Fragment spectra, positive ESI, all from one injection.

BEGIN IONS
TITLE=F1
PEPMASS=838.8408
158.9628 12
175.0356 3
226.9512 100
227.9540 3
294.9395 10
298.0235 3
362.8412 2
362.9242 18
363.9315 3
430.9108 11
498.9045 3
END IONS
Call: Probably not a sample metabolite as such: salt cluster ion, C12H8O20F6Na11+. Confidence 0.89. Observed at 10.4 min.

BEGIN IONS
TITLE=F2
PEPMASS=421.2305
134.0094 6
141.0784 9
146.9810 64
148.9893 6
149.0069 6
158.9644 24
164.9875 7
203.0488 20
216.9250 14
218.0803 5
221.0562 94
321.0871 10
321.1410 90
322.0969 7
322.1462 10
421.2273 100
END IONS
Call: Ion C18H39NaO7P+, likely [M+Na]+ of C18H39O7P; structure open. Observed at 10.8 min.

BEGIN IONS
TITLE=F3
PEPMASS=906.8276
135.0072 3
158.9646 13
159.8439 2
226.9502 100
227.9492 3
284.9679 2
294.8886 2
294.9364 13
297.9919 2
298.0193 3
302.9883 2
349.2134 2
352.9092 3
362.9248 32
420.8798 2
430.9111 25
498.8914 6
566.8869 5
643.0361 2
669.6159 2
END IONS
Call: Probably not a sample metabolite as such: salt cluster ion, C13H13O26Na14+. Confidence 0.90. Observed at 10.8 min.

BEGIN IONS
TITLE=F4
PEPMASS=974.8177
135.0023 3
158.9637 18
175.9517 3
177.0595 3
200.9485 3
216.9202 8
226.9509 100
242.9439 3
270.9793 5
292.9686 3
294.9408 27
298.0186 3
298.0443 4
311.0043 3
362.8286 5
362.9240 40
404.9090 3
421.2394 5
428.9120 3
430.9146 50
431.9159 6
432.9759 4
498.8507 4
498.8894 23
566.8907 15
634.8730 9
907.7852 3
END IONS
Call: Probably not a sample metabolite as such: salt cluster ion, C14H14O28Na15+. Confidence 0.65. Observed at 11.0 min.

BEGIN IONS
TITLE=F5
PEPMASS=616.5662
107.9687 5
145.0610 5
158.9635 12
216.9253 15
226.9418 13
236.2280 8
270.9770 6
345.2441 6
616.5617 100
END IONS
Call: Ion formula probably C40H74NO3+. A better scan would help confirm this. Observed at 10.6 min.

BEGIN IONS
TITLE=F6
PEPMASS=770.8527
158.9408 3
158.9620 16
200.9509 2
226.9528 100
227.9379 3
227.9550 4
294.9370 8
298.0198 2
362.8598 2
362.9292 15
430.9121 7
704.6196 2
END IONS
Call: Probably not a sample metabolite as such: salt cluster ion, C11H7O18F6Na10+. Confidence 0.90. Observed at 10.6 min.

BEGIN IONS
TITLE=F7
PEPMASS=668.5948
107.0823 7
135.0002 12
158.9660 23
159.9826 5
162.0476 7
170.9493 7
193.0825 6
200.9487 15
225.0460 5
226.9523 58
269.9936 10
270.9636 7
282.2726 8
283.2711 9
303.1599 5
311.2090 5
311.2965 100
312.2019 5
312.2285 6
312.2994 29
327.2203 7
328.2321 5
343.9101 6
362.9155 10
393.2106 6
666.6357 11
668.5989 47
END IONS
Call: Likely inorganic or metal-containing ion. Confidence 0.80. Observed at 10.9 min.

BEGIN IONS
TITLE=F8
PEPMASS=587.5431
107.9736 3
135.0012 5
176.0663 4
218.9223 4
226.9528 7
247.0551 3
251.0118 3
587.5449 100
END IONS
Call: Likely inorganic or metal-containing ion. A better scan would help confirm this. Confidence 0.78. Observed at 10.6 min.

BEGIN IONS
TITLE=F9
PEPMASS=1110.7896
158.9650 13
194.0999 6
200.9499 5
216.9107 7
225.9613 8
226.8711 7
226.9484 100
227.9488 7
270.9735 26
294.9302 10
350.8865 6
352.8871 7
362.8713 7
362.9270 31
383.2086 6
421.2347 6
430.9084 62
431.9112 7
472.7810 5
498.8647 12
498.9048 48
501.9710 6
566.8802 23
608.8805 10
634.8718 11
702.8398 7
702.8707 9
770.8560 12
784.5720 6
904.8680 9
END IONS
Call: Probably not a sample metabolite as such: salt cluster ion, C16H12O28F6Na15+. Confidence 0.65. Observed at 10.5 min.

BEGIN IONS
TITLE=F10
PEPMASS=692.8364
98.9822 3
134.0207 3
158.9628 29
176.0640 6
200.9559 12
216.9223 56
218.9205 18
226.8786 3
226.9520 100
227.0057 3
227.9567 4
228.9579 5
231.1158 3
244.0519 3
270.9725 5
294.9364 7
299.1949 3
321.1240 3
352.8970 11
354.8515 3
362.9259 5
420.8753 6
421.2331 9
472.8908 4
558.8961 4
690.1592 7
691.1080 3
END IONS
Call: Likely inorganic or metal-containing ion. Confidence 0.80. Observed at 10.4 min.

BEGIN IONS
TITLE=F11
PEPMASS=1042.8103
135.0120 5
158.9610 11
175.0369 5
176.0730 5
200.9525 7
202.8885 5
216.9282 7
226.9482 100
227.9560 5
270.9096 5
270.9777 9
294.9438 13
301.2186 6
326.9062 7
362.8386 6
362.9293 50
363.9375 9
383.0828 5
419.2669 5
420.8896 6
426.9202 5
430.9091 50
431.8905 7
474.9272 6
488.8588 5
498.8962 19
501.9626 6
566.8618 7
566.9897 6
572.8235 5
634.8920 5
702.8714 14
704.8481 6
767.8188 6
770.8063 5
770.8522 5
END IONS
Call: Probably not a sample metabolite as such: salt cluster ion, C15H11O26F6Na14+. Confidence 0.94. Observed at 10.4 min.

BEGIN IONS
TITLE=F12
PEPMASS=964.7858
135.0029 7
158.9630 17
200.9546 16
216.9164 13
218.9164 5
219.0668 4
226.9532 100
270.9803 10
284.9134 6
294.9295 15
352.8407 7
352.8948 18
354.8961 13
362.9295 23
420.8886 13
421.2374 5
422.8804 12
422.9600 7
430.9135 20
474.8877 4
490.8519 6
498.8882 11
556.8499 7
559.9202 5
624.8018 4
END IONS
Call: Probably not a sample metabolite as such: salt cluster ion, C13H13O26ClNa15+. A better scan would help confirm this. Confidence 0.66. Observed at 10.5 min.

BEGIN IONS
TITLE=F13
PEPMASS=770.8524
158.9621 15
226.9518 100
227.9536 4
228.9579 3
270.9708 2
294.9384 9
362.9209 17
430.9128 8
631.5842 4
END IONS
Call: Probably not a sample metabolite as such: salt cluster ion, C11H7O18F6Na10+. A better scan would help confirm this. Confidence 0.86. Observed at 11.1 min.

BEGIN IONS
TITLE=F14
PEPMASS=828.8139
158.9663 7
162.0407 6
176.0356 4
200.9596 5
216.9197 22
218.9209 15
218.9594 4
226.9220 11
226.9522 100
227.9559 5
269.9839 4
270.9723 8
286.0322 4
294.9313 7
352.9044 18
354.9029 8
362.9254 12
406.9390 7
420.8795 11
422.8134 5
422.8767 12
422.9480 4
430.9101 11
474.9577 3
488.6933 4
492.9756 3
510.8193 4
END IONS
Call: Probably not a sample metabolite as such: salt cluster ion, C11H11O22ClNa13+. Confidence 0.58. Observed at 10.6 min.

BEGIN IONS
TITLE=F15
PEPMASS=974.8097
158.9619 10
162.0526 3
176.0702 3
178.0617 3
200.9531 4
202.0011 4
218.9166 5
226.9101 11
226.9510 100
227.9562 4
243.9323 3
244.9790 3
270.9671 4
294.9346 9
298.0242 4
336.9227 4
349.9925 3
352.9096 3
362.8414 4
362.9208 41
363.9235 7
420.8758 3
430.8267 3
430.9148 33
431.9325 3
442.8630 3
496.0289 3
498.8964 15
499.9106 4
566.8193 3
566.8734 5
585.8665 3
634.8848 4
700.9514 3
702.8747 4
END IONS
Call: Ion formula probably C63H108NO6+. A better scan would help confirm this. Much of the strong signal is not assigned to this ion. Observed at 10.5 min.

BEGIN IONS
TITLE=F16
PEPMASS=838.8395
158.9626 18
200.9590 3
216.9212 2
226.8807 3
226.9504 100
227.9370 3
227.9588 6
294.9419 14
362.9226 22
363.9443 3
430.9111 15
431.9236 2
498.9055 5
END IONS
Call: Probably not a sample metabolite as such: salt cluster ion, C12H8O20F6Na11+. Confidence 0.89. Observed at 10.9 min.

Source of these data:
Source given for the study: animalia
MS platform: maXis
Preparation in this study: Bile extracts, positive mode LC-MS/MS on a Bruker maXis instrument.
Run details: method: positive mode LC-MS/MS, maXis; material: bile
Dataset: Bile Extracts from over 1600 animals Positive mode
